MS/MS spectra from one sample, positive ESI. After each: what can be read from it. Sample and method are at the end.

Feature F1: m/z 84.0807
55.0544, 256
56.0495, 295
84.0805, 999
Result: C5H10N+; most likely C5H9N as [M+H]+. No structure assigned. (p = 0.81). It comes off at 8.8 min.
Peak assignments: m/z 55.0544 C4H7+ (loss of CH3N); m/z 56.0495 C3H6N+ (loss of C2H4); m/z 84.0805 C5H10N+ (precursor)
Candidates for C5H9N [M+H]+, with the chance of each: 1,2,3,6-Tetrahydropyridine, C1=CCNCC1, p=0.14; 2-methyl-1-pyrroline, CC1=NCCC1, p=0.03; not listed, p=0.83

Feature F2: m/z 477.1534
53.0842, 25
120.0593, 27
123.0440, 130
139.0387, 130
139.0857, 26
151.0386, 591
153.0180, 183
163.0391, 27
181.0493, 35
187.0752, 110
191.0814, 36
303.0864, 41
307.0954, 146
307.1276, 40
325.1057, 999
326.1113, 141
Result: By mass alone: 139.0387 C7H7O3+, 123.0440 C7H7O2+. Formula candidates: C19H29N2O10S+ (94% of fragment height). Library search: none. It comes off at 8.8 min.

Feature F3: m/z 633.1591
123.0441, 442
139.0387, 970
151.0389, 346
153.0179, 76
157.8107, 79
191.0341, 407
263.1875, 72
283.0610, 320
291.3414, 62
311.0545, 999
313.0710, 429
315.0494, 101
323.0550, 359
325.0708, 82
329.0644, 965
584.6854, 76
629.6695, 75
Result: By mass alone: 139.0387 C7H7O3+, 123.0441 C7H7O2+. Formula: undetermined. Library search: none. It comes off at 8.8 min.

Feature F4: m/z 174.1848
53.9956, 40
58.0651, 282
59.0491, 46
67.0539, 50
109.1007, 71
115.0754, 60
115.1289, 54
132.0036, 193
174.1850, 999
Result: C10H24NO+; most likely C10H23NO as [M+H]+. No structure assigned. It comes off at 8.8 min.

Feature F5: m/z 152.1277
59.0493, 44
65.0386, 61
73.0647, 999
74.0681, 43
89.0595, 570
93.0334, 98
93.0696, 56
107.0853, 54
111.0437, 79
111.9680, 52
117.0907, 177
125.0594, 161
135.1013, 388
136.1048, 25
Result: Tentatively 2-(2-Ethoxyethoxy)ethanol, CCOCCOCCO (C6H14O3, [M+NH4]+). Likely class: Organooxygen compounds. (p = 0.54). It comes off at 8.8 min.
Peak assignments: m/z 59.0493 C3H7O+ (loss of C3H11NO2); m/z 65.0386 C5H5+ (loss of CH13NO3); m/z 73.0647 C4H9O+ (loss of C2H9NO2); m/z 89.0595 C4H9O2+ (loss of C2H9NO); m/z 117.0907 C6H13O2+ (loss of H2O + NH3); m/z 135.1013 C6H15O3+ (loss of NH3)
Candidates for C6H14O3 [M+NH4]+, with the chance of each: 2-(2-Ethoxyethoxy)ethanol, CCOCCOCCO, p=0.54; not listed, p=0.46

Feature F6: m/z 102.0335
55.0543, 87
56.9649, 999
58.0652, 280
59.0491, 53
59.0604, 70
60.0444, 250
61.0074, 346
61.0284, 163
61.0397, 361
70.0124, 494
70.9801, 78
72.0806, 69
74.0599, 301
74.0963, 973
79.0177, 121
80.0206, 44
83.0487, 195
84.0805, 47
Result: Formula: undetermined. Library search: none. It comes off at 8.8 min.

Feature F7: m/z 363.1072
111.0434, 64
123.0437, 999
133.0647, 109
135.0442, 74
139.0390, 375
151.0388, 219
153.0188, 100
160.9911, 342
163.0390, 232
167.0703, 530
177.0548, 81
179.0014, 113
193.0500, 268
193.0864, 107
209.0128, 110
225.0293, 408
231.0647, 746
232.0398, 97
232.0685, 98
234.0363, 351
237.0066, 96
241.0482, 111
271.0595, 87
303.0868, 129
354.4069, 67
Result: Best ion formula, uncertain: C18H19O8+. (p = 0.81). It comes off at 8.8 min.
Peak assignments: m/z 111.0434 C6H7O2+; m/z 123.0437 C7H7O2+; m/z 133.0647 C9H9O+; m/z 135.0442 C8H7O2+; m/z 139.0390 C7H7O3+; m/z 151.0388 C8H7O3+; m/z 153.0188 C7H5O4+; m/z 163.0390 C9H7O3+; m/z 167.0703 C9H11O3+; m/z 177.0548 C10H9O3+; m/z 193.0500 C10H9O4+; m/z 193.0864 C11H13O3+; m/z 231.0647 C13H11O4+; m/z 234.0363 C8H10O8+•; m/z 241.0482 C14H9O4+; m/z 271.0595 C15H11O5+ (loss of C3H8O3); m/z 303.0868 C16H15O6+ (loss of C2H4O2)
Candidates for C18H18O8 [M+H]+, with the chance of each: CCOC(=O)OC1Cc2c(O)cc(O)cc2OC1c1ccc(O)c(O)c1, p=0.07; O=C(O)OCCC1Cc2c(O)cc(O)cc2OC1c1ccc(O)c(O)c1, p=0.05; not listed, p=0.88

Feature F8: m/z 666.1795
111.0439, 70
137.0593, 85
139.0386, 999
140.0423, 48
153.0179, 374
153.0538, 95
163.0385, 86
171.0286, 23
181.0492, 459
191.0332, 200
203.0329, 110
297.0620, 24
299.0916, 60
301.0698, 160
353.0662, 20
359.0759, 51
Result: By mass alone: 139.0386 C7H7O3+, 111.0439 C6H7O2+. Formula candidates: C33H32NO14+ (94% of fragment height). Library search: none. It comes off at 8.8 min.

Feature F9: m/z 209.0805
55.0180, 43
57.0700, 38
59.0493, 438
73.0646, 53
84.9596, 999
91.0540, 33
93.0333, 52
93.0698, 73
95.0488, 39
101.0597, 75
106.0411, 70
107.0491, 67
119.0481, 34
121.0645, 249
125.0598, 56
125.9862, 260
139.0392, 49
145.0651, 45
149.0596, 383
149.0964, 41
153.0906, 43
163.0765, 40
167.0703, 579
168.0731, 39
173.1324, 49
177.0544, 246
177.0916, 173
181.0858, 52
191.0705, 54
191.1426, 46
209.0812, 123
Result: The ion is C11H13O4+. (p = 1.00). It comes off at 8.8 min.
Peak assignments: m/z 55.0180 C3H3O+; m/z 59.0493 C3H7O+; m/z 73.0646 C4H9O+; m/z 93.0333 C6H5O+; m/z 93.0698 C7H9+; m/z 101.0597 C5H9O2+; m/z 107.0491 C7H7O+; m/z 121.0645 C8H9O+ (loss of C3H4O3); m/z 125.0598 C7H9O2+ (loss of C4H4O2); m/z 139.0392 C7H7O3+ (loss of C4H6O); m/z 145.0651 C10H9O+ (loss of CH2O2 + H2O); m/z 149.0596 C9H9O2+ (loss of C2H4O2); m/z 153.0906 C9H13O2+ (loss of C2O2); m/z 167.0703 C9H11O3+ (loss of C2H2O); m/z 177.0544 C10H9O3+ (loss of CH4O); m/z 181.0858 C10H13O3+ (loss of CO); m/z 191.0705 C11H11O3+ (loss of H2O); m/z 209.0812 C11H13O4+ (precursor)

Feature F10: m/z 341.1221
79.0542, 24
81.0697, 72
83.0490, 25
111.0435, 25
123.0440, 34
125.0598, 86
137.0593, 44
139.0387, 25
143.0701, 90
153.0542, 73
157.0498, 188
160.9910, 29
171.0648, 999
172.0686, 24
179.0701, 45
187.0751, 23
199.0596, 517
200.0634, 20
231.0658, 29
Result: The ion at 171.0648 would be the monomer if this is a proton-bound dimer. Formula candidates: C16H21O8+ (89% of fragment height). If right, neutral C16H20O8, [M+H]+. If C16H21O8+: fragments: 199.0596 C9H11O5+, 179.0701 C10H11O3+, 171.0648 C8H11O4+, 157.0498 C7H9O4+, 153.0542 C8H9O3+, 143.0701 C7H11O3+, 137.0593 C8H9O2+, 125.0598 C7H9O2+, 81.0697 C6H9+. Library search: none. It comes off at 8.9 min.

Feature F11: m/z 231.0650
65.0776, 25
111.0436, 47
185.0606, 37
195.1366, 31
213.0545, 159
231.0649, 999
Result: C13H11O4+; most likely C13H10O4 as [M+H]+. No structure assigned. (p = 0.84). It comes off at 8.9 min.
Peak assignments: m/z 111.0436 C6H7O2+; m/z 213.0545 C13H9O3+ (loss of H2O); m/z 231.0649 C13H11O4+ (precursor)

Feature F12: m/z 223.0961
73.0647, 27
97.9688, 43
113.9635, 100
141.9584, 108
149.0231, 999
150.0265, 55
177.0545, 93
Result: Tentatively Diethyl phthalate, CCOC(=O)c1ccccc1C(=O)OCC (C12H14O4, [M+H]+). Likely class: Benzene and substituted derivatives. (p = 0.63). It comes off at 8.9 min.
Peak assignments: m/z 149.0231 C8H5O3+ (loss of C4H10O); m/z 177.0545 C10H9O3+ (loss of C2H6O)
Candidates for C12H14O4 [M+H]+, with the chance of each: Diethyl phthalate, CCOC(=O)c1ccccc1C(=O)OCC, p=0.63; not listed, p=0.37

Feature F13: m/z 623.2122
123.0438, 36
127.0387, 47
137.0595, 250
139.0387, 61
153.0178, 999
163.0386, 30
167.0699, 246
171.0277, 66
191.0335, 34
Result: Formula candidates: C33H35O12+ (95% of fragment height). If right, neutral C33H34O12, [M+H]+. If C33H35O12+: fragments: 171.0277 C7H7O5+, 167.0699 C9H11O3+, 153.0178 C7H5O4+, 139.0387 C7H7O3+, 137.0595 C8H9O2+, 127.0387 C6H7O3+. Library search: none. It comes off at 8.9 min.

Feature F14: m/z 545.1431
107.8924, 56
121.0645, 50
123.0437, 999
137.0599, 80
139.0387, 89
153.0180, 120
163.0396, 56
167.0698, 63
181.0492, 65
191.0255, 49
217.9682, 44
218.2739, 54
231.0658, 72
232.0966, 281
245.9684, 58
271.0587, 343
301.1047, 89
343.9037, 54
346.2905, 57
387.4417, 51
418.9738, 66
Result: Best ion formula, uncertain: C30H25O10+. (p = 0.81). It comes off at 8.9 min.
Peak assignments: m/z 121.0645 C8H9O+; m/z 123.0437 C7H7O2+; m/z 137.0599 C8H9O2+; m/z 139.0387 C7H7O3+; m/z 153.0180 C7H5O4+; m/z 163.0396 C9H7O3+; m/z 167.0698 C9H11O3+; m/z 181.0492 C9H9O4+; m/z 231.0658 C13H11O4+; m/z 271.0587 C15H11O5+

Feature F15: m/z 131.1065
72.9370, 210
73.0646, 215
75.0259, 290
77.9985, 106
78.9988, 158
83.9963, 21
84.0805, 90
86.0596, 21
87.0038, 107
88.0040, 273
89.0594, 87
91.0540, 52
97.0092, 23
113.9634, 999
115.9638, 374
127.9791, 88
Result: Best ion formula, uncertain: C7H15O2+. A better scan would help confirm this. Some main peaks are unassigned, so the spectrum may be mixed. It comes off at 9.0 min.

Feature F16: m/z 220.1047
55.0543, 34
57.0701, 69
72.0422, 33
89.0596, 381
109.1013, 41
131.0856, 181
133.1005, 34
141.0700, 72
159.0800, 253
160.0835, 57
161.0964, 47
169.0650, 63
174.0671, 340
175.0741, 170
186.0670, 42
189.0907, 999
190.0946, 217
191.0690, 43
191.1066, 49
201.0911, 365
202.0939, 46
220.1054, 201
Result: C13H15O3+; most likely C13H14O3 as [M+H]+. No structure assigned. The selected precursor is its M+1 isotope peak. (p = 0.84). It comes off at 9.0 min.

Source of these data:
Listed for the study as a whole: Aspergillaceae sp., Meruliaceae sp.
Mass spectrometer: Q Exactive Plus
Material: unwetted wood shavings
Extract: 50/50 methanol/water
Data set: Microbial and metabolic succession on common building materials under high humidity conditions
Tags: metabolomics, built environment, wood
